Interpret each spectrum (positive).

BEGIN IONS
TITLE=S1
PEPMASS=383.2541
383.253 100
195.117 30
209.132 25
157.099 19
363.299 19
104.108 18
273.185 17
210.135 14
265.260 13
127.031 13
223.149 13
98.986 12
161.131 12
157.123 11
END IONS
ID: Ion formula C23H36NaO3+; adduct and structure open. Another ion of the same compound would help confirm this. RT = 7.4 min

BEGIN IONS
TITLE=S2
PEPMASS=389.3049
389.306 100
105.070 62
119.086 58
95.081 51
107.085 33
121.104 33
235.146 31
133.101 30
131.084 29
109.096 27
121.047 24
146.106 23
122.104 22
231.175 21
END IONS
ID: Ion formula probably C25H41O3+. Some main peaks are unassigned, so the spectrum may be mixed. RT = 7.5 min

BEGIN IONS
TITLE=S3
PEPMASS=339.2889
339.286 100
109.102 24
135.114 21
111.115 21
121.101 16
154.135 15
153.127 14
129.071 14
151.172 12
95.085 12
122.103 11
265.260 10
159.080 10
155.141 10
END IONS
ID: Low-mass fragments fit 129.071 C10H9+, 121.101 C9H13+, 109.102 C8H13+. RT = 7.5 min

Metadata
Source: Oculina patagonica
Acquired on: maXis
Treatment: coral with the two vibrios in the same membrane
Method: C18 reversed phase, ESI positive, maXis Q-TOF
Setting: 28 °C
Material: coral tissue
Dataset: Metabolomes from O. patagonica - V. mediterranei - V. coralliilyticus co-cultures
